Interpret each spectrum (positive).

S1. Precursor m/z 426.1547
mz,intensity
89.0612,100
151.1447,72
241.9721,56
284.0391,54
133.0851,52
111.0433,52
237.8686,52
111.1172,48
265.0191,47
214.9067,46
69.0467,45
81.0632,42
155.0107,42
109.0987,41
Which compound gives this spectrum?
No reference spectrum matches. Formula: undetermined. Fragments with one fitting formula: 111.1172 C8H15+. Eluted at 27.9 min.

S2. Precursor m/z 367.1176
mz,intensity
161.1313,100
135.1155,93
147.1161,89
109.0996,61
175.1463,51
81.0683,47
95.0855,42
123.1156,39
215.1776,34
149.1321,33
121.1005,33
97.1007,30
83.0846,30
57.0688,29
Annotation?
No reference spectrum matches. Ranked ion formulas (unconfirmed): C21H19O6+ (63% of fragment height). Assuming C21H19O6+: fragment formulas: 121.1005 C9H13+, 95.0855 C7H11+, 83.0846 C6H11+, 57.0688 C4H9+. Eluted at 27.9 min.

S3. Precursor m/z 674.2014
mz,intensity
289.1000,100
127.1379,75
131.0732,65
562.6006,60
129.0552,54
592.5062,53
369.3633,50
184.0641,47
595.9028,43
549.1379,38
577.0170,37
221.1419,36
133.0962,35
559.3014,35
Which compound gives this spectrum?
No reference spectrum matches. Formula: undetermined. Fragments with one fitting formula: 133.0962 C5H13N2O2+, 129.0552 C6H9O3+. Eluted at 27.9 min.

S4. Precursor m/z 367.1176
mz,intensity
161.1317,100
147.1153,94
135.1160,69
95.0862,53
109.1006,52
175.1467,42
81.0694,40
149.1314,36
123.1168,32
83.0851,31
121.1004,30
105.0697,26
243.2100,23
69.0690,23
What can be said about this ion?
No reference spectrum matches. Formula: undetermined. Fragments with one fitting formula: 161.1317 C12H17+, 149.1314 C11H17+, 135.1160 C10H15+, 123.1168 C9H15+, 121.1004 C9H13+, 109.1006 C8H13+, 105.0697 C8H9+, 95.0862 C7H11+, 83.0851 C6H11+, 81.0694 C6H9+, 69.0690 C5H9+. Eluted at 28.0 min.

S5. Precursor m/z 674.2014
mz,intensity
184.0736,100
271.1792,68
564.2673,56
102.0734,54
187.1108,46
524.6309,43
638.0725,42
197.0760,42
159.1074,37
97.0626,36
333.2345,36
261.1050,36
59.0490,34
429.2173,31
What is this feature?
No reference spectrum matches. Formula: undetermined. Fragments with one fitting formula: 59.0490 C3H7O+. Eluted at 28.0 min.

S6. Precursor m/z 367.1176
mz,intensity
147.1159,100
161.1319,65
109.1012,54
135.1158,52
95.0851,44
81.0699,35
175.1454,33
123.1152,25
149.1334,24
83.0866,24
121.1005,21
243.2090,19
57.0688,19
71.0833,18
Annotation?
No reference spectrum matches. Formula: undetermined. Fragments with one fitting formula: 161.1319 C12H17+, 147.1159 C11H15+, 135.1158 C10H15+, 121.1005 C9H13+, 109.1012 C8H13+, 95.0851 C7H11+, 81.0699 C6H9+, 57.0688 C4H9+. Eluted at 28.0 min.

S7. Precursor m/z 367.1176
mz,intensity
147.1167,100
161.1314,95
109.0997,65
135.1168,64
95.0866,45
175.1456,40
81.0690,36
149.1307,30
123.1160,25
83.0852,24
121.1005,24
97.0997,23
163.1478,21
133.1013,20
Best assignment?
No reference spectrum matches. Formula: undetermined. Fragments with one fitting formula: 163.1478 C12H19+, 161.1314 C12H17+, 147.1167 C11H15+, 135.1168 C10H15+, 133.1013 C10H13+, 123.1160 C9H15+, 121.1005 C9H13+, 83.0852 C6H11+, 81.0690 C6H9+. Eluted at 28.1 min.

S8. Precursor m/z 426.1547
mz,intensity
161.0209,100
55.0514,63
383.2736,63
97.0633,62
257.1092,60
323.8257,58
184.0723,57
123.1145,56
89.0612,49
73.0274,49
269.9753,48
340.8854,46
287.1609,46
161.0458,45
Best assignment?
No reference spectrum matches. Formula: undetermined. Fragments with one fitting formula: 73.0274 C3H5O2+. Eluted at 28.1 min.

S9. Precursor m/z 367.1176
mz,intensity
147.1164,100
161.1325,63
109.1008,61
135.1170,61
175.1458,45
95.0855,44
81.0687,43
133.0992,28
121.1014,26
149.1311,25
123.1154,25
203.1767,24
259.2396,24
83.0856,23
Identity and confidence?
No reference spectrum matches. Formula: undetermined. Fragments with one fitting formula: 161.1325 C12H17+, 147.1164 C11H15+, 135.1170 C10H15+, 121.1014 C9H13+, 109.1008 C8H13+, 95.0855 C7H11+, 83.0856 C6H11+. Eluted at 28.1 min.

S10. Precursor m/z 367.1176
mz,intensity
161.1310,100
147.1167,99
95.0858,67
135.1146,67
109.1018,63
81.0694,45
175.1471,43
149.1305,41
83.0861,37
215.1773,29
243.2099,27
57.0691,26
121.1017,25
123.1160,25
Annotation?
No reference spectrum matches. Formula: undetermined. Fragments with one fitting formula: 147.1167 C11H15+, 123.1160 C9H15+, 121.1017 C9H13+, 109.1018 C8H13+, 95.0858 C7H11+, 83.0861 C6H11+, 81.0694 C6H9+, 57.0691 C4H9+. Eluted at 28.2 min.

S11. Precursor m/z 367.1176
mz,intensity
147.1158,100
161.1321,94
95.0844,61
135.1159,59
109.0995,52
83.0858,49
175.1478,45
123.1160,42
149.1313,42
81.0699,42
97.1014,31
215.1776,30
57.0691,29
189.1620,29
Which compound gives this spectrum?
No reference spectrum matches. Ranked ion formulas (unconfirmed): C21H19O6+ (75% of fragment height); C22H23OS2+ (79% of fragment height). Assuming C21H19O6+: peaks explained: 95.0844 C7H11+, 83.0858 C6H11+, 81.0699 C6H9+, 57.0691 C4H9+. Eluted at 28.2 min.

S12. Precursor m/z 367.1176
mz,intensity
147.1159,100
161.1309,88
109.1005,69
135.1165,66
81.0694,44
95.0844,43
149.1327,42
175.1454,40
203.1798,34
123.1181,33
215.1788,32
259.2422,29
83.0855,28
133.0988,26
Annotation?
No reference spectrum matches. Formula: undetermined. Fragments with one fitting formula: 149.1327 C11H17+, 147.1159 C11H15+, 135.1165 C10H15+, 109.1005 C8H13+, 95.0844 C7H11+, 83.0855 C6H11+, 81.0694 C6H9+. Eluted at 28.3 min.

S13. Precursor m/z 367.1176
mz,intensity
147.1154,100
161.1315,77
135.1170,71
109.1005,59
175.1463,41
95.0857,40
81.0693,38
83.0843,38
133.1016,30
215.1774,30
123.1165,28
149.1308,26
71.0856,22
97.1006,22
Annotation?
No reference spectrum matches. Formula: undetermined. Fragments with one fitting formula: 161.1315 C12H17+, 135.1170 C10H15+, 133.1016 C10H13+, 123.1165 C9H15+, 109.1005 C8H13+, 97.1006 C7H13+, 95.0857 C7H11+, 83.0843 C6H11+, 81.0693 C6H9+, 71.0856 C5H11+. Eluted at 28.4 min.

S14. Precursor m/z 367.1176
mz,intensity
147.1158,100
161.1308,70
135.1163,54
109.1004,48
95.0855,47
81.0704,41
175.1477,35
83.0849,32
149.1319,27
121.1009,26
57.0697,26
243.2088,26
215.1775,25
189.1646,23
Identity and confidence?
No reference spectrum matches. Formula: undetermined. Fragments with one fitting formula: 149.1319 C11H17+, 147.1158 C11H15+, 135.1163 C10H15+, 121.1009 C9H13+, 109.1004 C8H13+, 95.0855 C7H11+, 83.0849 C6H11+, 81.0704 C6H9+, 57.0697 C4H9+. Eluted at 28.5 min.

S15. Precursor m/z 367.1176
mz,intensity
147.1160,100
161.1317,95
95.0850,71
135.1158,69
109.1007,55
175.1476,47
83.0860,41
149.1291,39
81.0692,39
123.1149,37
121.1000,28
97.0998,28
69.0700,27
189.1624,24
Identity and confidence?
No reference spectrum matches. Formula: undetermined. Fragments with one fitting formula: 161.1317 C12H17+, 147.1160 C11H15+, 135.1158 C10H15+, 109.1007 C8H13+, 95.0850 C7H11+, 83.0860 C6H11+, 81.0692 C6H9+, 69.0700 C5H9+. Eluted at 28.5 min.

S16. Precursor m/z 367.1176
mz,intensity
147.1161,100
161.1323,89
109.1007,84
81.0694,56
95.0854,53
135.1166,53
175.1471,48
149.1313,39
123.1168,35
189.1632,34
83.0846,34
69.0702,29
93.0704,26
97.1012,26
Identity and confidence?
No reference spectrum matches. Formula: undetermined. Fragments with one fitting formula: 161.1323 C12H17+, 149.1313 C11H17+, 147.1161 C11H15+, 135.1166 C10H15+, 123.1168 C9H15+, 109.1007 C8H13+, 97.1012 C7H13+, 95.0854 C7H11+, 93.0704 C7H9+, 83.0846 C6H11+, 81.0694 C6H9+, 69.0702 C5H9+. Eluted at 28.6 min.

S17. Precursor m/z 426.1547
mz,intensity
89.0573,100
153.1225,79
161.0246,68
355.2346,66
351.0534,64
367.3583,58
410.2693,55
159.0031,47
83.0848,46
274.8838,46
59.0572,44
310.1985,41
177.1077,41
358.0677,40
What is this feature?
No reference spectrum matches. Formula: undetermined. Fragments with one fitting formula: 83.0848 C6H11+. Eluted at 28.6 min.

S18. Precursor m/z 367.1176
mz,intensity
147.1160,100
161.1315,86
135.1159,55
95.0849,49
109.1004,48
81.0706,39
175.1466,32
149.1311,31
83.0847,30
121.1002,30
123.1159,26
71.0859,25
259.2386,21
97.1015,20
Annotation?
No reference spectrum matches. Ranked ion formulas (unconfirmed): C21H19O6+ (81% of fragment height). Assuming C21H19O6+: fragment formulas: 121.1002 C9H13+, 95.0849 C7H11+, 83.0847 C6H11+, 81.0706 C6H9+, 71.0859 C5H11+. Eluted at 28.7 min.

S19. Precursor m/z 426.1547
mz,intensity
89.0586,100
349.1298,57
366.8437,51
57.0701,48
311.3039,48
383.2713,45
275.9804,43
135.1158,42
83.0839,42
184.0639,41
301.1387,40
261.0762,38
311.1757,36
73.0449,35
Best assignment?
Tentative composition C23H24NO7+. Much of the strong signal is not assigned to this ion. Eluted at 28.7 min.

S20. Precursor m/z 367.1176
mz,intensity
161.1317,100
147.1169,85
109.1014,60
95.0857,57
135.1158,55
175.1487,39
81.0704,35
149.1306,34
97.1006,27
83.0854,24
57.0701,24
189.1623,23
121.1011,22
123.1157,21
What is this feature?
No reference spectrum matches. Ranked ion formulas (unconfirmed): C21H19O6+ (76% of fragment height). Assuming C21H19O6+: fragments: 121.1011 C9H13+, 95.0857 C7H11+, 83.0854 C6H11+, 81.0704 C6H9+, 57.0701 C4H9+. Eluted at 28.7 min.

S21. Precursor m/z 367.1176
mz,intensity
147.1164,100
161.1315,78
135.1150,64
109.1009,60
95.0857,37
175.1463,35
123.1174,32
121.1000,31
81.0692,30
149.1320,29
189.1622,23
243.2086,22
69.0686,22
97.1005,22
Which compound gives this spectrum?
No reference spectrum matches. Formula: undetermined. Fragments with one fitting formula: 161.1315 C12H17+, 149.1320 C11H17+, 147.1164 C11H15+, 123.1174 C9H15+, 121.1000 C9H13+, 109.1009 C8H13+, 97.1005 C7H13+, 95.0857 C7H11+, 81.0692 C6H9+. Eluted at 28.8 min.

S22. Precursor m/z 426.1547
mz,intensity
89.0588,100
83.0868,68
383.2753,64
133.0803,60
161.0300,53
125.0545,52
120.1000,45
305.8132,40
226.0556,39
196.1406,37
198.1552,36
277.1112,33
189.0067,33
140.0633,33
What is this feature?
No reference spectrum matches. Formula: undetermined. Fragments with one fitting formula: 89.0588 C4H9O2+. Eluted at 28.8 min.

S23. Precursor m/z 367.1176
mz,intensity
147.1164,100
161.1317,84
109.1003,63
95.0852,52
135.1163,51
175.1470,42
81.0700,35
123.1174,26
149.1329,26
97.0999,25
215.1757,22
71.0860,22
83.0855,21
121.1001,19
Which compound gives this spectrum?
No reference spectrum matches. Ranked ion formulas (unconfirmed): C21H19O6+ (85% of fragment height); C14H24O9P+ (85% of fragment height). Assuming C21H19O6+: assigned ions: 121.1001 C9H13+, 95.0852 C7H11+, 83.0855 C6H11+, 81.0700 C6H9+, 71.0860 C5H11+. Eluted at 28.8 min.

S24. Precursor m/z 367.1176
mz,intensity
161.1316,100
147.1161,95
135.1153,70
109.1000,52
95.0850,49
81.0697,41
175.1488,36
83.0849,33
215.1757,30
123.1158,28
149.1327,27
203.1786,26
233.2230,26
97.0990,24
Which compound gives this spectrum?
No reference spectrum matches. Formula: undetermined. Fragments with one fitting formula: 161.1316 C12H17+, 149.1327 C11H17+, 147.1161 C11H15+, 123.1158 C9H15+, 95.0850 C7H11+, 83.0849 C6H11+, 81.0697 C6H9+. Eluted at 28.9 min.

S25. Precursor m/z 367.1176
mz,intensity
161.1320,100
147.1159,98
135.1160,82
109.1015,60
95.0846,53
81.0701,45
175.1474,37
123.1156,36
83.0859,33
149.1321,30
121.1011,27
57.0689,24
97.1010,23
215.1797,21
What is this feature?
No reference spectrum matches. Ranked ion formulas (unconfirmed): C21H19O6+ (78% of fragment height). Assuming C21H19O6+: peaks explained: 121.1011 C9H13+, 95.0846 C7H11+, 83.0859 C6H11+, 81.0701 C6H9+, 57.0689 C4H9+. Eluted at 28.9 min.

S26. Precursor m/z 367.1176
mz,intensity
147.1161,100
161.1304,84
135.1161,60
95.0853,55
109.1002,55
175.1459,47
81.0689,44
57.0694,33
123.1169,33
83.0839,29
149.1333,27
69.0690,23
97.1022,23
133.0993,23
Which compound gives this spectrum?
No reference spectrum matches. Formula: undetermined. Fragments with one fitting formula: 147.1161 C11H15+, 135.1161 C10H15+, 123.1169 C9H15+, 109.1002 C8H13+, 95.0853 C7H11+, 81.0689 C6H9+, 69.0690 C5H9+, 57.0694 C4H9+. Eluted at 29.0 min.

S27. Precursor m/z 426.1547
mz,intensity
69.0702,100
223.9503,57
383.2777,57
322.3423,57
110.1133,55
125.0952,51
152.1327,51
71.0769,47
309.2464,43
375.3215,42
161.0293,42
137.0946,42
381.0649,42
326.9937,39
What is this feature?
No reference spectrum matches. Formula: undetermined. Fragments with one fitting formula: 69.0702 C5H9+. Eluted at 29.0 min.

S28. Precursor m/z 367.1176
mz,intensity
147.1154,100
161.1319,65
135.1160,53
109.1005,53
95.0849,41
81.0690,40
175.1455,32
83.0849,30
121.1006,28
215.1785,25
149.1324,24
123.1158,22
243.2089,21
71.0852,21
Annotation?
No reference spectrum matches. Ranked ion formulas (unconfirmed): C21H19O6+ (71% of fragment height). Assuming C21H19O6+: assigned ions: 121.1006 C9H13+, 95.0849 C7H11+, 83.0849 C6H11+, 81.0690 C6H9+, 71.0852 C5H11+. Eluted at 29.1 min.

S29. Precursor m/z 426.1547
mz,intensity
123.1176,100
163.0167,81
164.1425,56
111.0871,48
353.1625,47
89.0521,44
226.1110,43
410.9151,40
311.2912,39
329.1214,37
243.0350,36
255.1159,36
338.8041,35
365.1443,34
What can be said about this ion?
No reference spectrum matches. Formula: undetermined. Fragments with one fitting formula: 164.1425 C11H18N+. Eluted at 29.1 min.

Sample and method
Sample origin: Homo sapiens
MS platform: 6520 Quadrupole Time-of-Flight LC/MS
Preparation in this study: Curcumin incubated with human liver microsomes in vitro; analysed by LC-QTOF MS on an Agilent 6520.
Study design: In vitro metabolism of curcumin by human liver microsomes, analysed by LC-MS to detect curcumin metabolites.
Material: human liver microsomes
Setting: in vitro incubation
Treatment: curcumin
Study: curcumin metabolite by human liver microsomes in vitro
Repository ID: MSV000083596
